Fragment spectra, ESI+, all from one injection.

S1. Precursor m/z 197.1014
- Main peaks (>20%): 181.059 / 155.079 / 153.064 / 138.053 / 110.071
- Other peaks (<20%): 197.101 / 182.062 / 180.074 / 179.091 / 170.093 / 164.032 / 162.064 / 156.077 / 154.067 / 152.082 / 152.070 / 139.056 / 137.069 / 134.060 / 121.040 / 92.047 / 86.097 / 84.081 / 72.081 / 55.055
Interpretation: C6H14N4NaO2+; most likely C6H14N4O2 as [M+Na]+. No structure assigned. Confidence 0.84. Eluted at 15 s.
Peaks: 72.081 C4H10N+; 110.071 C5H8N3+ loss of CH6NNaO2; 137.069 C5H10N2NaO+ loss of CH4N2O; 138.053 C5H9NNaO2+ loss of CH5N3; 153.064 C5H10N2NaO2+ loss of CH4N2; 155.079 C5H12N2NaO2+ loss of CH2N2; 156.077 C6H10N3O2+ loss of H4NNa; 179.091 C6H12N4NaO+ loss of H2O; 180.074 C6H11N3NaO2+ loss of NH3; 197.101 precursor
Possible structures for C6H14N4O2 [M+Na]+ (probability): Arginine, NC(N)=NCCCC(N)C(=O)O (0.13); other (0.87)

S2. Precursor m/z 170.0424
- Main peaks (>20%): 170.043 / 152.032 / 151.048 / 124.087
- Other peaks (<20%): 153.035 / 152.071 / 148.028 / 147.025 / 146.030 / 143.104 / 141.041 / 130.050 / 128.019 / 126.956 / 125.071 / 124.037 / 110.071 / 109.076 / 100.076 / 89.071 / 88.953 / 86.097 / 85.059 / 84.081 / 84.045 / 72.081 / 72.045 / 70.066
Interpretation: [M+Na]+ of C5H9NO4; best candidate, uncertain: glutamic acid, NC(CCC(=O)O)C(=O)O. Eluted at 18 s.

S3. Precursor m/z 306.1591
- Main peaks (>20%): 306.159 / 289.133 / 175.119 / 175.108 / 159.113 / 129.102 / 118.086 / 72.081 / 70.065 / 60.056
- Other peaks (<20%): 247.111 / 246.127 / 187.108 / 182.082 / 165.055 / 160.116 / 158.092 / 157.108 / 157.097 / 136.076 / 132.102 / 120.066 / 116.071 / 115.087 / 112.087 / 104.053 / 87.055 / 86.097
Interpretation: Ion formula probably C11H24N5O3S+. Confidence 0.74. Eluted at 20 s.
Peaks: 70.065 C4H8N+; 72.081 C4H10N+; 86.097 C5H12N+; 87.055 C3H7N2O+; 104.053 C4H10NS+; 112.087 C5H10N3+; 115.087 C5H11N2O+; 116.071 C5H10NO2+; 118.086 C5H12NO2+; 120.066 C4H10NO3+; 129.102 C6H13N2O+; 132.102 C6H14NO2+; 136.076 C8H10NO+; 157.097 C7H13N2O2+; 157.108 C6H13N4O+; 158.092 C6H12N3O2+; 159.113 C7H15N2O2+; 175.108 C7H15N2O3+; 175.119 C6H15N4O2+; 182.082 C9H12NO3+; 187.108 C8H15N2O3+; 246.127 C10H20N3O2S+ loss of CH4N2O; 247.111 C10H19N2O3S+ loss of CH5N3; 289.133 C11H21N4O3S+ loss of NH3; 306.159 precursor
Possible structures for C11H23N5O3S [M+H]+ (probability): Arginylmethionine, CSCCC(NC(=O)C(N)CCCNC(=N)N)C(=O)O (0.41); methionylarginine, CSCCC(N)C(=O)NC(CCCNC(=N)N)C(=O)O (0.05); other (0.54)

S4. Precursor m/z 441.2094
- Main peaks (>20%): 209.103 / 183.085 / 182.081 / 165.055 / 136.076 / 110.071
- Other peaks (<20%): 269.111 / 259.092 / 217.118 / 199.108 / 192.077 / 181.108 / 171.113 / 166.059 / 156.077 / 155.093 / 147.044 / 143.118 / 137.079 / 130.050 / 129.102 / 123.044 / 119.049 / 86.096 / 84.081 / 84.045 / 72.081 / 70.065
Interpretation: Ranked ion formulas (unconfirmed): C18H29N6O7+ 0.32. Low-mass fragments fit 171.113 C8H15N2O2+, 156.077 C6H10N3O2+, 143.118 C7H15N2O+, 136.076 C8H10NO+, 129.102 C6H13N2O+, 123.044 C7H7O2+, 110.071 C5H8N3+, 86.096 C5H12N+, 84.081 C5H10N+, 84.045 C4H6NO+, 72.081 C4H10N+, 70.065 C4H8N+. Often a marker: 136.076 (tyrosine immonium), 110.071 (histidine immonium), 70.065 (proline immonium); isomers are possible. Eluted at 20 s.

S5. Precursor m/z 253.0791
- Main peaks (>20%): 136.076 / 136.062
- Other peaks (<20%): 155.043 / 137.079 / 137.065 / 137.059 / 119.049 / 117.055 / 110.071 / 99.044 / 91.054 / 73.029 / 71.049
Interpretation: Ion formula probably C9H14N2NaO5+. This ion alone may not settle the call. Eluted at 21 s.

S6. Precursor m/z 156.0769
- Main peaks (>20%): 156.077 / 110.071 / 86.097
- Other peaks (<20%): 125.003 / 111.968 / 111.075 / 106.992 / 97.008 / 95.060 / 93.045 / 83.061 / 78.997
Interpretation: Likely histidine, NC(Cc1c[nH]cn1)C(=O)O (C6H9N3O2, [M+H]+). Likely class: Carboxylic acids and derivatives. This scan alone may not settle the call. Confidence 0.88. Eluted at 37 s.
Peaks: 95.060 C5H7N2+ loss of CH3NO2; 110.071 C5H8N3+ histidine immonium; 156.077 precursor
Possible structures for C6H9N3O2 [M+H]+ (probability): histidine, NC(Cc1c[nH]cn1)C(=O)O (0.88); other (0.12)

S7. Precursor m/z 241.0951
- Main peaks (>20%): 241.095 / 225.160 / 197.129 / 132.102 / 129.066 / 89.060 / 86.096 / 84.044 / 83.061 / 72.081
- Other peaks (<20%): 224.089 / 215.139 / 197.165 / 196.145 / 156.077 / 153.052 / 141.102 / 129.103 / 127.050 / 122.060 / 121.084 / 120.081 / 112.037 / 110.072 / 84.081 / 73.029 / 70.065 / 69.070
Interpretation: Low-mass fragments fit 156.077 C6H10N3O2+, 141.102 C7H13N2O+, 132.102 C6H14NO2+, 129.103 C6H13N2O+, 129.066 C5H9N2O2+, 127.050 C5H7N2O2+, 122.060 C7H8NO+, 120.081 C8H10N+, 110.072 C5H8N3+, 89.060 C4H9O2+, 86.096 C5H12N+, 84.081 C5H10N+, 84.044 C4H6NO+, 83.061 C4H7N2+, 73.029 C3H5O2+, 72.081 C4H10N+, 70.065 C4H8N+, 69.070 C5H9+. Often a marker: 110.072 (histidine immonium), 89.060 (polyethylene glycol unit), 86.096 (leucine or isoleucine immonium); isomers are possible. Eluted at 38 s.

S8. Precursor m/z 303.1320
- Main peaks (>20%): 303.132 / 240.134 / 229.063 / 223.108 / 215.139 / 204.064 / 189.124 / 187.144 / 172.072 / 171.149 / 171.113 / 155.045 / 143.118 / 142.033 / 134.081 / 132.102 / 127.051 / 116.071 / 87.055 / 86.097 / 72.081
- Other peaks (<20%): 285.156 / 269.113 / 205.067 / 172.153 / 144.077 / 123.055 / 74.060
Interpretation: [M+Na]+ of C14H20N2O4; probably Tyrosyl-Valine, CC(C)C(NC(=O)C(N)Cc1ccc(O)cc1)C(=O)O or a near isomer. This ion alone may not settle the call. Confidence 0.80. Eluted at 40 s.
Peaks: 72.081 C4H10N+; 74.060 C3H8NO+; 86.097 C5H12N+; 87.055 C3H7N2O+; 116.071 C5H10NO2+; 123.055 C6H7N2O+; 127.051 C5H7N2O2+; 132.102 C6H14NO2+; 134.081 C5H12NO3+; 143.118 C7H15N2O+; 155.045 C6H7N2O3+; 171.113 C8H15N2O2+; 189.124 C8H17N2O3+; 204.064 C9H11NNaO3+ loss of C5H9NO; 215.139 C10H19N2O3+ loss of C4HNaO; 223.108 C11H15N2O3+ loss of C3H5NaO; 303.132 precursor

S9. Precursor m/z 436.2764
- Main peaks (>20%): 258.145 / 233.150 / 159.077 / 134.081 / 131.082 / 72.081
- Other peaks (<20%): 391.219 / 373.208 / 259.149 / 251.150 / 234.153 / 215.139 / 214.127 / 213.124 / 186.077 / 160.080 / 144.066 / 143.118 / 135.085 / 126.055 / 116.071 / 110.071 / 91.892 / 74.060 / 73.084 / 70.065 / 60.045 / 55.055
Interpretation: Ion formula probably C18H38N5O7+. This ion alone may not settle the call. Confidence 0.65. Eluted at 44 s.
Peaks: 72.081 C4H10N+; 116.071 C5H10NO2+; 131.082 C5H11N2O2+; 134.081 C5H12NO3+; 159.077 C6H11N2O3+; 213.124 C10H17N2O3+; 215.139 C10H19N2O3+; 233.150 C10H21N2O4+; 258.145 C11H20N3O4+; 373.208 C16H29N4O6+ loss of C2H9NO

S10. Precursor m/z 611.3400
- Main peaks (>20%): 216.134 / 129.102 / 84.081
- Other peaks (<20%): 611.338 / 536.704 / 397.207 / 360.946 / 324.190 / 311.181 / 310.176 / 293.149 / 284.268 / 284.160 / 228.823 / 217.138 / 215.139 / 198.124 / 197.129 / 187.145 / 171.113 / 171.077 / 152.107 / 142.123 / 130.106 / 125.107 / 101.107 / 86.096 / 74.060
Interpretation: Tentatively CC(C)CC(N)C(=O)NC(CCCCN)C(=O)NC(C(=O)NC(Cc1ccc(O)cc1)C(=O)NC(CO)C(=O)O)C(C)O or a related isomer (C28H46N6O9, [M+H]+). Confidence 0.52. Eluted at 50 s.
Peaks: 84.081 C5H10N+; 86.096 C5H12N+; 129.102 C6H13N2O+; 142.123 C8H16NO+; 187.145 C9H19N2O2+; 197.129 C10H17N2O2+; 198.124 C9H16N3O2+; 216.134 C9H18N3O3+; 310.176 C15H24N3O4+; 611.338 precursor

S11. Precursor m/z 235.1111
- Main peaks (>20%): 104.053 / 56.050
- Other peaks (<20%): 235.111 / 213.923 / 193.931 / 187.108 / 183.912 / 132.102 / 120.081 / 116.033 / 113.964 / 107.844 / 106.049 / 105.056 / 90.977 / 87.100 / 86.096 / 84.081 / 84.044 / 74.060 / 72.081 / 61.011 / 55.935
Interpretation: C9H19N2O3S+; most likely C9H18N2O3S as [M+H]+. No structure assigned. Likely class: Carboxylic acids and derivatives. Confidence 0.87. Eluted at 51 s.
Peaks: 56.050 C3H6N+; 61.011 C2H5S+; 74.060 C3H8NO+; 86.096 C5H12N+; 104.053 C4H10NS+; 187.108 C8H15N2O3+ loss of CH4S; 235.111 precursor

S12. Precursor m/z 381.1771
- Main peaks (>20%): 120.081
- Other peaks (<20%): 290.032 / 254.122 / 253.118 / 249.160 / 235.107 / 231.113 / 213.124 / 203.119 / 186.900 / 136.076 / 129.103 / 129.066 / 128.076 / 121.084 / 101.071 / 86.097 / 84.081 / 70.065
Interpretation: C17H25N4O6+; most likely C17H24N4O6 as [M+H]+. No structure assigned. Confidence 0.90. Eluted at 59 s.
Peaks: 86.097 C5H12N+; 101.071 C4H9N2O+; 120.081 C8H10N+; 136.076 C8H10NO+; 249.160 C14H21N2O2+; 253.118 C12H17N2O4+
Possible structures for C17H24N4O6 [M+H]+ (probability): Gln-Phe-Ser, NC(=O)CCC(N)C(=O)NC(Cc1ccccc1)C(=O)NC(CO)C(=O)O (0.09); CC(NC(=O)CN)C(=O)NC(Cc1ccccc1)C(=O)NC(CO)C(=O)O (in silico) (0.04); other (0.87)

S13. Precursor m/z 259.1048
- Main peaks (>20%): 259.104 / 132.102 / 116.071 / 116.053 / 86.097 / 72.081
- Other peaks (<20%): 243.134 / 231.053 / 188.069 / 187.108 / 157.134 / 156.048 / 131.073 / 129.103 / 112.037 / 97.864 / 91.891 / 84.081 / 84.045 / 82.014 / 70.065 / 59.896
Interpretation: C12H16N2NaO3+; most likely C12H16N2O3 as [M+Na]+. No structure assigned. Likely class: Carboxylic acids and derivatives. This ion alone may not settle the call. Confidence 0.91. Eluted at 64 s.
Peaks: 70.065 C4H8N+; 72.081 C4H10N+; 84.045 C4H6NO+; 84.081 C5H10N+; 86.097 C5H12N+; 112.037 C3H7NNaO2+; 116.071 C5H10NO2+; 129.103 C6H13N2O+; 131.073 C9H9N+•; 132.102 C6H14NO2+; 187.108 C8H15N2O3+ loss of C4HNa; 188.069 C9H11NNaO2+ loss of C3H5NO; 259.104 precursor

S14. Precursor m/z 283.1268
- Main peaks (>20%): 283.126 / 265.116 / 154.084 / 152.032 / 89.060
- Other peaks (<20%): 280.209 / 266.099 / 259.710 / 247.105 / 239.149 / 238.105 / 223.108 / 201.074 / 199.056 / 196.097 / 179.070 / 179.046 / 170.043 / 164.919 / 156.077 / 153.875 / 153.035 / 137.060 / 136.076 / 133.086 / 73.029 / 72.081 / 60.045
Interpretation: [M+Na]+ of C11H20N2O5; probably gamma-Glutamylleucine, CC(C)CC(NC(=O)CCC(N)C(=O)O)C(=O)O or a near isomer. Likely class: Carboxylic acids and derivatives. Confidence 0.76. Eluted at 71 s.
Peaks: 60.045 C2H6NO+; 72.081 C4H10N+; 73.029 C3H5O2+; 89.060 C4H9O2+; 133.086 C6H13O3+; 136.076 C8H10NO+; 137.060 C8H9O2+; 152.032 C5H7NNaO3+; 154.084 C6H13NNaO2+; 170.043 C5H9NNaO4+; 179.070 C10H11O3+; 196.097 C10H14NO3+ loss of CH6NNaO2; 201.074 C7H14NaO5+ loss of C4H6N2; 223.108 C11H15N2O3+ loss of H5NaO2; 238.105 C10H17NNaO4+ loss of CH3NO; 265.116 C11H18N2NaO4+ loss of H2O; 266.099 C11H17NNaO5+ loss of NH3; 283.126 precursor
Possible structures for C11H20N2O5 [M+Na]+ (probability): gamma-Glutamylleucine, CC(C)CC(NC(=O)CCC(N)C(=O)O)C(=O)O (0.29); gamma-Glu-Ile, CCC(C)C(NC(=O)CCC(N)C(=O)O)C(=O)O (0.04); other (0.67)

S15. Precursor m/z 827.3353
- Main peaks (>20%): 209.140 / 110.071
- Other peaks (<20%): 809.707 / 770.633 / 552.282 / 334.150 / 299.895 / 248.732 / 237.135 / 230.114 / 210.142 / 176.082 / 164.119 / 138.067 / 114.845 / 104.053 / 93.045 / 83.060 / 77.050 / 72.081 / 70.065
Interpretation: Low-mass fragments fit 164.119 C9H14N3+, 138.067 C6H8N3O+, 110.071 C5H8N3+, 70.065 C4H8N+. Often a marker: 110.071 (histidine immonium); isomers are possible. Eluted at 72 s.

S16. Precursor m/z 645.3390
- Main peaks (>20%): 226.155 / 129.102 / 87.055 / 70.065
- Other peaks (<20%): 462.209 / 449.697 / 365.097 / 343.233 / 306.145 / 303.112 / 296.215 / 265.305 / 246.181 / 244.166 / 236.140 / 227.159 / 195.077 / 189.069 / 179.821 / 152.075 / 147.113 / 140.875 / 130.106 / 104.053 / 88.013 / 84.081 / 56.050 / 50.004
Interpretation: Low-mass fragments fit 129.102 C6H13N2O+, 87.055 C3H7N2O+, 84.081 C5H10N+, 70.065 C4H8N+. Often a marker: 84.081 (lysine or pipecolate immonium), 70.065 (proline immonium); isomers are possible. Eluted at 75 s.

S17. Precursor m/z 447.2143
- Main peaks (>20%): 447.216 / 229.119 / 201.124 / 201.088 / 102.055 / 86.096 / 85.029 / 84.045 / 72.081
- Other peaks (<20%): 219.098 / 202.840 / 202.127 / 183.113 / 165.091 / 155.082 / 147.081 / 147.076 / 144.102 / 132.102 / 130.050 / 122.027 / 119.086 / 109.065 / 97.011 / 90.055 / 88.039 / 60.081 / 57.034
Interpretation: Ranked ion formulas (unconfirmed): C20H32FN2O8+ 0.09. Low-mass fragments fit 155.082 C7H11N2O2+, 147.076 C5H11N2O3+, 144.102 C7H14NO2+, 132.102 C6H14NO2+, 130.050 C5H8NO3+, 119.086 C9H11+, 109.065 C7H9O+, 102.055 C4H8NO2+, 90.055 C3H8NO2+, 88.039 C3H6NO2+, 86.096 C5H12N+, 85.029 C4H5O2+, 84.045 C4H6NO+, 72.081 C4H10N+, 60.081 C3H10N+, 57.034 C3H5O+. Often a marker: 86.096 (leucine or isoleucine immonium), 85.029 (the acylcarnitine marker), 84.045 (glutamate or glutamine fragment); isomers are possible. Eluted at 77 s.

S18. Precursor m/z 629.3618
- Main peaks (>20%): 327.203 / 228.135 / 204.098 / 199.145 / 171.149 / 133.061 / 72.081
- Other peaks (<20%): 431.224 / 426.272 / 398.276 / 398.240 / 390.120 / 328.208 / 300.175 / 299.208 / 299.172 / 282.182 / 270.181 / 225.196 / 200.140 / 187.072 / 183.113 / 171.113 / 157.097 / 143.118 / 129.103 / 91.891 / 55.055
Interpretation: Low-mass fragments fit 171.149 C9H19N2O+, 171.113 C8H15N2O2+, 157.097 C7H13N2O2+, 143.118 C7H15N2O+, 129.103 C6H13N2O+, 72.081 C4H10N+. Eluted at 80 s.

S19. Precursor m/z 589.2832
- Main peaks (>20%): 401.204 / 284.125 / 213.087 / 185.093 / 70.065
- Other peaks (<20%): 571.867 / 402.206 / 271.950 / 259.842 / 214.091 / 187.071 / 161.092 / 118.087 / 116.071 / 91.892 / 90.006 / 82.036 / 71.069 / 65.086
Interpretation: C24H41N6O11+; most likely C24H40N6O11 as [M+H]+. No structure assigned. Confidence 0.84. Eluted at 83 s.
Peaks: 70.065 C4H8N+; 116.071 C5H10NO2+; 118.087 C5H12NO2+; 161.092 C6H13N2O3+; 185.093 C8H13N2O3+; 187.071 C7H11N2O4+; 213.087 C9H13N2O4+; 284.125 C12H18N3O5+; 401.204 C17H29N4O7+

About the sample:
Organism or sample type: Homo sapiens
Mass spectrometer: Q Exactive
Study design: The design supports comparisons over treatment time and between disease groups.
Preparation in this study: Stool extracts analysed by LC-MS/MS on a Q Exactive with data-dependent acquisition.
This injection: time: week 1; material: feces; clinical group: Crohn's disease
Project: Untargeted Metabolomics Samples UCSD
